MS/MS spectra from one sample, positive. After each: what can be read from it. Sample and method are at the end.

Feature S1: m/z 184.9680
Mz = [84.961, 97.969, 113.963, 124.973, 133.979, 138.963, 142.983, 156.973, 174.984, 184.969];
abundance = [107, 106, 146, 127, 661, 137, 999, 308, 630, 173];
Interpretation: Likely inorganic or metal-containing ion. Confidence 0.80. Retention 0.1 min.

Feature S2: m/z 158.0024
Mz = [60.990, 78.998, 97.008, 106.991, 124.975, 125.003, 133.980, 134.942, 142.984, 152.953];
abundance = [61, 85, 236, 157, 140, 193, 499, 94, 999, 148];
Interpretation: Likely inorganic or metal-containing ion. Confidence 0.80. Retention 0.1 min.

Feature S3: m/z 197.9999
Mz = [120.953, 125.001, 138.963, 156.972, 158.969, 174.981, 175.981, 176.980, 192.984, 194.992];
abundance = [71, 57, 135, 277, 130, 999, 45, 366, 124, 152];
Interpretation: Likely inorganic or metal-containing ion. Confidence 0.80. Retention 0.2 min.

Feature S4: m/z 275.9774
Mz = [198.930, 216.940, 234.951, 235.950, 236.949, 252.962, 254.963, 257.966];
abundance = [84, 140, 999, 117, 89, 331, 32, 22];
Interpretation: Likely inorganic or metal-containing ion. Confidence 0.80. Retention 0.2 min.

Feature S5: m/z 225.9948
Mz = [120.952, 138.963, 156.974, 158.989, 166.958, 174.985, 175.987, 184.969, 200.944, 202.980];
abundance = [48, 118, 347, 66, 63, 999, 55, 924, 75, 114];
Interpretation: Likely inorganic or metal-containing ion. Confidence 0.80. Retention 0.2 min.

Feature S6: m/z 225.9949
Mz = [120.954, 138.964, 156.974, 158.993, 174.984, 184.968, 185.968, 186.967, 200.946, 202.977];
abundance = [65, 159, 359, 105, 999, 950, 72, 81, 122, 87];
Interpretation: Likely inorganic or metal-containing ion. Confidence 0.80. Retention 0.2 min.

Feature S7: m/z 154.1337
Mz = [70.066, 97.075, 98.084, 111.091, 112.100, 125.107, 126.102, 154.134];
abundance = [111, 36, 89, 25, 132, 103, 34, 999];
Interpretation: Ion C8H16N3+, likely [M+H]+ of C8H15N3; structure open. Confidence 0.87. Retention 0.3 min.
Peak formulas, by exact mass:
  154.134 precursor
  126.102 C6H12N3+
  125.107 C7H13N2+
  111.091 C6H11N2+
  70.066 C4H8N+

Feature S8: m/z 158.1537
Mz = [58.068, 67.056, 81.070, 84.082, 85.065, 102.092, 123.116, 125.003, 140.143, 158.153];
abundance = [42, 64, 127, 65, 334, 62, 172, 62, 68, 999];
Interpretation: Tentatively 2,2,6,6-Tetramethyl-4-piperidinol, CC1(C)CC(O)CC(C)(C)N1 (C9H19NO, [M+H]+). Confidence 0.52. Retention 0.3 min.
Structure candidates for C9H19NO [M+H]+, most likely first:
  2,2,6,6-Tetramethyl-4-piperidinol, CC1(C)CC(O)CC(C)(C)N1, p=52%
  6-ethyl-2,2-dimethylpiperidin-4-ol, CCC1CC(O)CC(C)(C)N1, p=6%
  5-amino-1,3,3-trimethylcyclohexan-1-ol, CC1(C)CC(N)CC(C)(O)C1, p=3%
  something else, p=39%
Peak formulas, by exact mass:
  158.153 precursor
  140.143 C9H18N+
  123.116 C9H15+
  102.092 C5H12NO+
  85.065 C5H9O+
  84.082 C5H10N+
  81.070 C6H9+

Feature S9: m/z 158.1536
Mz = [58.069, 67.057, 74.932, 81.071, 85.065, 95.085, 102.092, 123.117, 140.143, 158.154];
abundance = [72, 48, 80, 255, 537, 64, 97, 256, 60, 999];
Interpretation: Tentatively 2,2,6,6-Tetramethyl-4-piperidinol, CC1(C)CC(O)CC(C)(C)N1 (C9H19NO, [M+H]+). Confidence 0.53. Retention 0.3 min.
Structure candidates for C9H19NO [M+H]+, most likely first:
  2,2,6,6-Tetramethyl-4-piperidinol, CC1(C)CC(O)CC(C)(C)N1, p=53%
  6-ethyl-2,2-dimethylpiperidin-4-ol, CCC1CC(O)CC(C)(C)N1, p=6%
  5-amino-1,3,3-trimethylcyclohexan-1-ol, CC1(C)CC(N)CC(C)(O)C1, p=3%
  something else, p=38%
Peak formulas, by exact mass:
  158.154 precursor
  140.143 C9H18N+
  123.117 C9H15+
  102.092 C5H12NO+
  95.085 C7H11+
  85.065 C5H9O+
  81.071 C6H9+

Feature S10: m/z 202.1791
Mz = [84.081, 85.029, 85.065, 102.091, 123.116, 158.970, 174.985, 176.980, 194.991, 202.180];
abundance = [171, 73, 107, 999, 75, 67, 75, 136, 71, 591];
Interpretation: Likely 4-Hydroxy-1-(2-hydroxyethyl)-2,2,6,6-tetramethylpiperidine, CC1(C)CC(O)CC(C)(C)N1CCO (C11H23NO2, [M+H]+). Likely class: Piperidines. Confidence 0.76. Retention 0.3 min.
Structure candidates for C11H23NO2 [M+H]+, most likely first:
  4-Hydroxy-1-(2-hydroxyethyl)-2,2,6,6-tetramethylpiperidine, CC1(C)CC(O)CC(C)(C)N1CCO, p=76%
  1-hydroxy-2,2,6-trimethyl-6-propylpiperidin-4-ol, CCCC1(C)CC(O)CC(C)(C)N1O, p=3%
  something else, p=21%
Peak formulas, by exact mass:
  202.180 precursor
  123.116 C9H15+
  102.091 C5H12NO+
  85.065 C5H9O+
  85.029 C4H5O2+
  84.081 C5H10N+ tetrahydropyridinium (piperidine type)

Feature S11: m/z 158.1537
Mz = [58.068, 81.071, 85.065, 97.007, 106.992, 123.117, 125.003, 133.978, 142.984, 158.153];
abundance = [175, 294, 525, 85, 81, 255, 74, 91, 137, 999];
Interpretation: Tentatively 2,2,6,6-Tetramethyl-4-piperidinol, CC1(C)CC(O)CC(C)(C)N1 (C9H19NO, [M+H]+). Confidence 0.55. Retention 0.4 min.
Structure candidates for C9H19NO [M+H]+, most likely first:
  2,2,6,6-Tetramethyl-4-piperidinol, CC1(C)CC(O)CC(C)(C)N1, p=55%
  something else, p=45%
Peak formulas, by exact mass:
  158.153 precursor
  123.117 C9H15+
  85.065 C5H9O+
  81.071 C6H9+

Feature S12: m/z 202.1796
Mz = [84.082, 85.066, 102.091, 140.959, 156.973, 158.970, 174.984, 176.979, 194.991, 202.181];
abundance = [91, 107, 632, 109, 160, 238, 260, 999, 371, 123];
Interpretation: Best ion formula, uncertain: C11H24NO2+. Some main peaks are unassigned, so the spectrum may be mixed. Retention 0.4 min.

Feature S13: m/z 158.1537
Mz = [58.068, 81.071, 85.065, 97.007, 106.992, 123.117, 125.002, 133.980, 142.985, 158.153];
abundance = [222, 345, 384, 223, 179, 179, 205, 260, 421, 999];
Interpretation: Ion formula C9H20NO+; adduct and structure open. Retention 0.4 min.

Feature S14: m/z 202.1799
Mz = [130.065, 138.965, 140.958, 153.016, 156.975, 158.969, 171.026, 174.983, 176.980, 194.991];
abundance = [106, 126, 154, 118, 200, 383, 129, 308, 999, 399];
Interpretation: Best ion formula, uncertain: C11H24NO2+. Some main peaks are unassigned, so the spectrum may be mixed. Retention 0.4 min.

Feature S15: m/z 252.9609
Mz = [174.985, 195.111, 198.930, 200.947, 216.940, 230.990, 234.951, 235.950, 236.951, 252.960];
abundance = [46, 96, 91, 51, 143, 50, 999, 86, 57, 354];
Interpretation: Likely inorganic or metal-containing ion. Confidence 0.80. Retention 0.5 min.

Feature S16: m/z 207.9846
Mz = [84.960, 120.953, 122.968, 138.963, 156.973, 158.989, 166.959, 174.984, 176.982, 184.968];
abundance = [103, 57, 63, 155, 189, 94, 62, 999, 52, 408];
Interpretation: Likely inorganic or metal-containing ion. Confidence 0.80. Retention 0.5 min.

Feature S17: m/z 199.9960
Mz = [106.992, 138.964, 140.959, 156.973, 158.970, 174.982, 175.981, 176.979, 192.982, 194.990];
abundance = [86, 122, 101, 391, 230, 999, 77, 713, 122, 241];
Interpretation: Likely inorganic or metal-containing ion. Confidence 0.80. Retention 0.5 min.

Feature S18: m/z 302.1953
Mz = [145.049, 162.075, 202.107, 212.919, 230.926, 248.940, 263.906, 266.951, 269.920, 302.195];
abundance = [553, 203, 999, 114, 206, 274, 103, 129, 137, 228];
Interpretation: Tentatively CC1(C)CC(O)CC(C)(C)N1CCOC(=O)CCC(=O)O (C15H27NO5, [M+H]+). Confidence 0.50. Retention 0.6 min.
Structure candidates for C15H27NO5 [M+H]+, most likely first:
  CC1(C)CC(O)CC(C)(C)N1CCOC(=O)CCC(=O)O, p=50%
  CC1(C)CC(O)CC(C)(C)N1CCOC(=O)CCOC=O, p=5%
  COC(=O)CCC(=O)OCN1C(C)(C)CC(O)CC1(C)C, p=3%
  something else, p=42%
Peak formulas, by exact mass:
  302.195 precursor
  202.107 C9H16NO4+
  162.075 C6H12NO4+
  145.049 C6H9O4+

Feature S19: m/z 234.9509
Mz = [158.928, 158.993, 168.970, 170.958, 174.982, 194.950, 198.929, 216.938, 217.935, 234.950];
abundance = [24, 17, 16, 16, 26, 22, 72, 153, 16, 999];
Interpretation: Best ion formula, uncertain: C4H4N4O2PS2+. This scan alone may not settle the call. Retention 0.6 min.

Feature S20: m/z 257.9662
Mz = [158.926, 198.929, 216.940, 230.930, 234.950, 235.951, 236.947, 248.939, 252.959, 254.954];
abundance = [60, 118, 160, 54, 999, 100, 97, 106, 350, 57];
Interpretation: Likely inorganic or metal-containing ion. Confidence 0.80. Retention 0.6 min.

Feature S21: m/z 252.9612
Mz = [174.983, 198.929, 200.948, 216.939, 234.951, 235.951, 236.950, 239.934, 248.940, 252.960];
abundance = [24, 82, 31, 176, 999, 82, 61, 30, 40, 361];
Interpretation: Likely inorganic or metal-containing ion. Confidence 0.80. Retention 0.6 min.

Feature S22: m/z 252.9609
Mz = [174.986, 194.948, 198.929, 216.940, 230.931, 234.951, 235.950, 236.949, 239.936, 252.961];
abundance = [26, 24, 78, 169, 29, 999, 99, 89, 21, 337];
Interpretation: Likely inorganic or metal-containing ion. Confidence 0.80. Retention 0.6 min.

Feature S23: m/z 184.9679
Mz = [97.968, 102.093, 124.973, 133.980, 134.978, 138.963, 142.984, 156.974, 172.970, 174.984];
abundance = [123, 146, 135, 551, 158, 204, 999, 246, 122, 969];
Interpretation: Likely inorganic or metal-containing ion. Confidence 0.80. Retention 0.7 min.

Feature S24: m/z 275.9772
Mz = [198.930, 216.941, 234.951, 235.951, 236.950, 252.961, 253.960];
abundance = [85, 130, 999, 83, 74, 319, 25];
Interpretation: Likely inorganic or metal-containing ion. Confidence 0.80. Retention 0.7 min.

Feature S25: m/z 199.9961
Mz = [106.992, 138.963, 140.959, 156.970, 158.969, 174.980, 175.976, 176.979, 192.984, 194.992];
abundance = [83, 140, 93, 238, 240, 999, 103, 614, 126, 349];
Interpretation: Likely inorganic or metal-containing ion. Confidence 0.80. Retention 0.7 min.

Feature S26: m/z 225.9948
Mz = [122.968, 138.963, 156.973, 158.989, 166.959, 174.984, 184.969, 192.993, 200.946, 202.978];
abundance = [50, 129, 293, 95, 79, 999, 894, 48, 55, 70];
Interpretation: Likely inorganic or metal-containing ion. Confidence 0.80. Retention 0.7 min.

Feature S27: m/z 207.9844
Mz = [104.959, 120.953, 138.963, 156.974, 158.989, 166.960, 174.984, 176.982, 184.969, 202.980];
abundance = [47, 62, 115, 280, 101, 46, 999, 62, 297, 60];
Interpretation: Likely inorganic or metal-containing ion. Confidence 0.80. Retention 0.7 min.

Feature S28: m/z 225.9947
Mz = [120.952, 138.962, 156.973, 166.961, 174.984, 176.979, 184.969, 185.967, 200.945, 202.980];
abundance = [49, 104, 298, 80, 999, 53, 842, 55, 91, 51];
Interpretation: Likely inorganic or metal-containing ion. Confidence 0.80. Retention 0.8 min.

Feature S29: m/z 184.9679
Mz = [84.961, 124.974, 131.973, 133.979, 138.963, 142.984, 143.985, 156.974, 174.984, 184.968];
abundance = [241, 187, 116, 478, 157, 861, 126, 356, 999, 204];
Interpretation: Likely inorganic or metal-containing ion. Confidence 0.80. Retention 0.8 min.

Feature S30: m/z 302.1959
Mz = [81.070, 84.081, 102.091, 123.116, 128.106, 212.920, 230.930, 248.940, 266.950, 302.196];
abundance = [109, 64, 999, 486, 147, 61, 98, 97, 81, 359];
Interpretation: Tentatively CC1(C)CC(OC(=O)CCC(=O)O)CC(C)(C)N1CCO (C15H27NO5, [M+H]+). Confidence 0.63. Retention 0.8 min.
Structure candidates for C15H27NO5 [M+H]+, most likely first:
  CC1(C)CC(OC(=O)CCC(=O)O)CC(C)(C)N1CCO, p=63%
  CC1(C)CC(O)CC(C)(C)N1CCOC(=O)CCC(=O)O, p=5%
  CCON1C(C)(C)CC(OC(=O)CCC(=O)O)CC1(C)C, p=4%
  CC(O)N1C(C)(C)CC(OC(=O)CCC(=O)O)CC1(C)C, p=3%
  something else, p=25%
Peak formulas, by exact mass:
  302.196 precursor
  128.106 C7H14NO+
  123.116 C9H15+
  102.091 C5H12NO+
  84.081 C5H10N+
  81.070 C6H9+

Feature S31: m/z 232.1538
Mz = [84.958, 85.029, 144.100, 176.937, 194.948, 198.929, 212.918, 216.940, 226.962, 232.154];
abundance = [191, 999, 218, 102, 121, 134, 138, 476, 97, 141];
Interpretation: Ion formula C11H22NO4+; adduct and structure open. Some main peaks are unassigned, so the spectrum may be mixed. Retention 0.8 min.

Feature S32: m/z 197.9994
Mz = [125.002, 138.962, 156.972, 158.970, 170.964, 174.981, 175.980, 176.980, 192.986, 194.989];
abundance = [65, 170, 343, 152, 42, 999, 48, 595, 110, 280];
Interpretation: Likely inorganic or metal-containing ion. Confidence 0.80. Retention 0.8 min.

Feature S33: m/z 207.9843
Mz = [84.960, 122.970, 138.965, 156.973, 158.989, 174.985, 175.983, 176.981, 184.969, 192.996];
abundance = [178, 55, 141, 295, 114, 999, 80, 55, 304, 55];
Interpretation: Likely inorganic or metal-containing ion. Confidence 0.80. Retention 0.9 min.

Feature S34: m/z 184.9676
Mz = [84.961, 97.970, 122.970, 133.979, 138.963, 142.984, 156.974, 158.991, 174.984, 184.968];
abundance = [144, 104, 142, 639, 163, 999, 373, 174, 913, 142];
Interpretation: Likely inorganic or metal-containing ion. Confidence 0.80. Retention 0.9 min.

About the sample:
Species: Mus musculus
Acquired on: impact
Preparation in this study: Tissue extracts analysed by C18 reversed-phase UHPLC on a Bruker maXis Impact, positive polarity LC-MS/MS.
Sample metadata: treatment: Candida colonization; method: C18 RP-UHPLC positive maXis Impact; material: vagina
